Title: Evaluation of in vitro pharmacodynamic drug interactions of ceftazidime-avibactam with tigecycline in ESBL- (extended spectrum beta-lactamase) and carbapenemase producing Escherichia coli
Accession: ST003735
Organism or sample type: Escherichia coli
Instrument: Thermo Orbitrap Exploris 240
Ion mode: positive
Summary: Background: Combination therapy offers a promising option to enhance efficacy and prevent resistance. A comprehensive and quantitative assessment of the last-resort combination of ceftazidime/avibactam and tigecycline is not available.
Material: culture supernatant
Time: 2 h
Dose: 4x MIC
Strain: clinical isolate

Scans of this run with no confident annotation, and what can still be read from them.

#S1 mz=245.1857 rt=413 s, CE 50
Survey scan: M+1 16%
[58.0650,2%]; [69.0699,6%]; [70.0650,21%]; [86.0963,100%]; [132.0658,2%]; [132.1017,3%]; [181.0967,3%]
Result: [M+H]+ of C12H24N2O3; a weak lead is H-Leu-Ile-OH, CCC(C)C(NC(=O)C(N)CC(C)C)C(=O)O or something close to it. Class: Carboxylic acids and derivatives. Confidence 0.57.
Peak formulas, by exact mass: 86.0963 C5H12N+ (loss of C7H13NO3) | 70.0650 C4H8N+ (loss of C8H17NO3) | 69.0699 C5H9+ (loss of C7H16N2O3)

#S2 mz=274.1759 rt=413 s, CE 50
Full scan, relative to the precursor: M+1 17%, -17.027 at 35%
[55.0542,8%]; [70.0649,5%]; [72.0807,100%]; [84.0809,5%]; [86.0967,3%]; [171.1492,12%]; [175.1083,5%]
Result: [M+H]+ of C12H23N3O4; a weak lead is Val-Val-Gly, CC(C)C(N)C(=O)NC(C(=O)NCC(=O)O)C(C)C or something close to it. Confidence 0.60.
Peak formulas, by exact mass: 175.1083 C7H15N2O3+ (loss of C5H9NO) | 171.1492 C9H19N2O+ (loss of C3H5NO3) | 84.0809 C5H10N+ (loss of C7H14N2O4) | 72.0807 C4H10N+ | 70.0649 C4H8N+ | 55.0542 C4H7+
Ranked candidates for C12H23N3O4 [M+H]+: Val-Val-Gly, CC(C)C(N)C(=O)NC(C(=O)NCC(=O)O)C(C)C 0.60 | other 0.40

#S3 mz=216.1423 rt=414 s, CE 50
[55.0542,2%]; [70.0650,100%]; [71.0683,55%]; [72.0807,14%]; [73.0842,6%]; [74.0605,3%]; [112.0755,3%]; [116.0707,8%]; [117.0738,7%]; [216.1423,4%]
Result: Likely H-Pro-Val-OH, CC(C)C(NC(=O)C1CCCN1)C(=O)O or a close isomer (C10H18N2O3, [M+H]+). Class: Carboxylic acids and derivatives. The selected precursor is its M+1 isotope peak. Confidence 0.73.

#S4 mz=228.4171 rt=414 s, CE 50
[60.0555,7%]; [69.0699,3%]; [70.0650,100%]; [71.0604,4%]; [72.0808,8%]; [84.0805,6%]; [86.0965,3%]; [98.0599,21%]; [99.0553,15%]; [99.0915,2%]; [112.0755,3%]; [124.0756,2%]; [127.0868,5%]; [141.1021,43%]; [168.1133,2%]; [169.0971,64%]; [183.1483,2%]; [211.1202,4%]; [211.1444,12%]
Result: Not annotated. The spectrum may be mixed.

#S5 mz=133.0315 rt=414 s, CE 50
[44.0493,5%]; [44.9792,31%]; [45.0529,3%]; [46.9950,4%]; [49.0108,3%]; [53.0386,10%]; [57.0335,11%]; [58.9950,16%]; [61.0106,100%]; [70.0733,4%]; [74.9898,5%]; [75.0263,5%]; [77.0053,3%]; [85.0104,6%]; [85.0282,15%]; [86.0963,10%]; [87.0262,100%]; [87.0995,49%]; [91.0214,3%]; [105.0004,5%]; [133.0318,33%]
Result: Likely formula C5H8O2S ([M+H]+, ion C5H9O2S+). Confidence 0.73. The spectrum may be mixed.
Peak formulas, by exact mass: 133.0318 C5H9O2S+ (precursor) | 105.0004 C3H5O2S+ (loss of C2H4) | 87.0262 C4H7S+ (loss of CH2O2) | 85.0282 C4H5O2+ (loss of CH4S) | 85.0104 C4H5S+ (loss of CH4O2) | 75.0263 C3H7S+ (loss of C2H2O2) | 74.9898 C2H3OS+ (loss of C3H6O) | 61.0106 C2H5S+ (loss of C3H4O2) | 58.9950 C2H3S+ (loss of C3H6O2) | 57.0335 C3H5O+ (loss of C2H4OS) | 53.0386 C4H5+ (loss of CH4O2S) | 46.9950 CH3S+ (loss of C4H6O2) | 44.9792 CHS+ (loss of C4H8O2)
Ranked candidates for C5H8O2S [M+H]+: 3-methylsulfanyloxolan-2-one, CSC1CCOC1=O 0.19 | other 0.81

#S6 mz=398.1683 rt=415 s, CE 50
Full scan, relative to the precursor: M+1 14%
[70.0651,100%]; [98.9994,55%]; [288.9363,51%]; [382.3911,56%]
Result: The ion is C16H29KN3O6+. Another ion of the same compound would help confirm this. Some main peaks are unassigned, so the spectrum may be mixed.

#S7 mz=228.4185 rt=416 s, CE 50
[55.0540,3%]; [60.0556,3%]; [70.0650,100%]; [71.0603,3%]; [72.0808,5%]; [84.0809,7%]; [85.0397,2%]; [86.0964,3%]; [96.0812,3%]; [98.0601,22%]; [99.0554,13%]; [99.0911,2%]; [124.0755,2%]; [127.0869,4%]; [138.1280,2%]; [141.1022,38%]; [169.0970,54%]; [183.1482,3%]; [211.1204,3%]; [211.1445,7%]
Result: No confident match or formula. The spectrum may be mixed.

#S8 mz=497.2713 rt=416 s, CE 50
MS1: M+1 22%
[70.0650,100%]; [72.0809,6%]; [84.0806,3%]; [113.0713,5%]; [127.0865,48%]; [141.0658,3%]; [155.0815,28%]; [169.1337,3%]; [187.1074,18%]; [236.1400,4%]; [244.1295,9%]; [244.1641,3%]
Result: [M+H]+ of C22H36N6O7; a weak lead is CC(NC(=O)C1CCCN1C(=O)CNC(=O)C(NC(=O)C1CCCN1C(=O)CN)C(C)C)C(=O)O or something close to it. Class: Polypeptides. Confidence 0.55.
Peak formulas, by exact mass: 244.1295 C10H18N3O4+ | 236.1400 C12H18N3O2+ | 187.1074 C8H15N2O3+ | 155.0815 C7H11N2O2+ | 127.0865 C6H11N2O+ | 113.0713 C5H9N2O+ | 72.0809 C4H10N+ | 70.0650 C4H8N+
Ranked candidates for C22H36N6O7 [M+H]+: CC(NC(=O)C1CCCN1C(=O)CNC(=O)C(NC(=O)C1CCCN1C(=O)CN)C(C)C)C(=O)O 0.55 | other 0.45

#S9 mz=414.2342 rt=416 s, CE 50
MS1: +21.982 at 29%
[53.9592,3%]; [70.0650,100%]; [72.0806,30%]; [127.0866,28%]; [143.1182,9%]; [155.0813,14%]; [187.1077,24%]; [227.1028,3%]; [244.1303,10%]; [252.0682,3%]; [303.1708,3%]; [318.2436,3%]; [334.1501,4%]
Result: [M+H]+ of C18H31N5O6; a weak lead is CC(N)C(=O)NC(C(=O)NCC(=O)N1CCCC1C(=O)NC(C)C(=O)O)C(C)C or something close to it. Class: Polypeptides. Confidence 0.51.
Peak formulas, by exact mass: 187.1077 C8H15N2O3+ | 155.0813 C7H11N2O2+ | 143.1182 C7H15N2O+ | 127.0866 C6H11N2O+ | 72.0806 C4H10N+ | 70.0650 C4H8N+
Ranked candidates for C18H31N5O6 [M+H]+: CC(N)C(=O)NC(C(=O)NCC(=O)N1CCCC1C(=O)NC(C)C(=O)O)C(C)C 0.39 | CC(NC(=O)C1CCCN1C(=O)CNC(=O)C(C)NC(=O)C(N)C(C)C)C(=O)O (in silico) 0.03 | other 0.58

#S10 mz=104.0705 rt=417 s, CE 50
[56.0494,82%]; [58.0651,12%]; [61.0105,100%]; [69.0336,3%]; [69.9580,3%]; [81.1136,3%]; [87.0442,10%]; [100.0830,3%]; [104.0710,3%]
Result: Likely formula C4H9NO2 ([M+H]+, ion C4H10NO2+).

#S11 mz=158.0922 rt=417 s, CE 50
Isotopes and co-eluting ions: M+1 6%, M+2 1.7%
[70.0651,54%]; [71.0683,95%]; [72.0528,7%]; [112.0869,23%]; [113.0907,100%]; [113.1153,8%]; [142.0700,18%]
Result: Likely formula C6H11N3O2 ([M+H]+, ion C6H12N3O2+). Some main peaks are unassigned, so the spectrum may be mixed.

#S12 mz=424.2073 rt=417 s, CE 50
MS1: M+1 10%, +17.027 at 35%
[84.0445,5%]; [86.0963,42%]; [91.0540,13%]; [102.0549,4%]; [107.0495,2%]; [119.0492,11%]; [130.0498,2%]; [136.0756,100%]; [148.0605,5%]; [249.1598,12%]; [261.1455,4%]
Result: [M+H]+ of C20H29N3O7; a weak lead is Tyr-Ile-Glu, CCC(C)C(NC(=O)C(N)Cc1ccc(O)cc1)C(=O)NC(CCC(=O)O)C(=O)O or something close to it. Class: Polypeptides. Confidence 0.53.
Peak formulas, by exact mass: 249.1598 C14H21N2O2+ (loss of C6H9NO5) | 148.0605 C5H10NO4+ | 136.0756 C8H10NO+ | 119.0492 C8H7O+ | 91.0540 C7H7+ | 86.0963 C5H12N+ | 84.0445 C4H6NO+
Ranked candidates for C20H29N3O7 [M+H]+: Tyr-Leu-Glu, CC(C)CC(NC(=O)C(N)Cc1ccc(O)cc1)C(=O)NC(CCC(=O)O)C(=O)O 0.30 | Tyr-Ile-Glu, CCC(C)C(NC(=O)C(N)Cc1ccc(O)cc1)C(=O)NC(CCC(=O)O)C(=O)O 0.05 | Tyr-Glu-Leu, CC(C)CC(NC(=O)C(CCC(=O)O)NC(=O)C(N)Cc1ccc(O)cc1)C(=O)O 0.03 | other 0.62

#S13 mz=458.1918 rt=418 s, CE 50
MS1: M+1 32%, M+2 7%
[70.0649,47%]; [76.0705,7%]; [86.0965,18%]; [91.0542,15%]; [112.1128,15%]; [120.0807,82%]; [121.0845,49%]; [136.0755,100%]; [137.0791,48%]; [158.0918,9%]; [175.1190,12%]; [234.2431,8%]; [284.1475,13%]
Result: Likely formula C23H27N3O7 ([M+H]+, ion C23H28N3O7+). Confidence 0.81.
Peak formulas, by exact mass: 158.0918 C6H12N3O2+ | 136.0755 C8H10NO+ | 120.0807 C8H10N+ | 112.1128 C7H14N+ | 91.0542 C7H7+ | 86.0965 C5H12N+ | 70.0649 C4H8N+
Ranked candidates for C23H27N3O7 [M+H]+: Phe-Tyr-Glu, NC(Cc1ccccc1)C(=O)NC(Cc1ccc(O)cc1)C(=O)NC(CCC(=O)O)C(=O)O 0.10 | Tyr-Phe-Glu, NC(Cc1ccc(O)cc1)C(=O)NC(Cc1ccccc1)C(=O)NC(CCC(=O)O)C(=O)O 0.04 | other 0.86

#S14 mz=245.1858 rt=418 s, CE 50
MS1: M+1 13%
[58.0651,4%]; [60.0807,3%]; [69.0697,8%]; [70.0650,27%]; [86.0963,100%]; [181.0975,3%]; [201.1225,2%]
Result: [M+H]+ of C12H24N2O3; a weak lead is H-Leu-Ile-OH, CCC(C)C(NC(=O)C(N)CC(C)C)C(=O)O or something close to it. Class: Carboxylic acids and derivatives. Confidence 0.57.
Peak formulas, by exact mass: 86.0963 C5H12N+ (loss of C7H13NO3) | 70.0650 C4H8N+ (loss of C8H17NO3) | 69.0697 C5H9+ (loss of C7H16N2O3)

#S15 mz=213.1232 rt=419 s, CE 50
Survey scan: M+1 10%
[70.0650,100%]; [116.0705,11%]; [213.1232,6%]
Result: [M+H]+ of C10H16N2O3; a weak lead is Pro-Pro, O=C(O)C1CCCN1C(=O)C1CCCN1 or something close to it. Class: Carboxylic acids and derivatives. Confidence 0.60.
Peak formulas, by exact mass: 213.1232 C10H17N2O3+ (precursor) | 116.0705 C5H10NO2+ (loss of C5H7NO) | 70.0650 C4H8N+ (loss of C6H9NO3)
Ranked candidates for C10H16N2O3 [M+H]+: Pro-Pro, O=C(O)C1CCCN1C(=O)C1CCCN1 0.60 | other 0.40
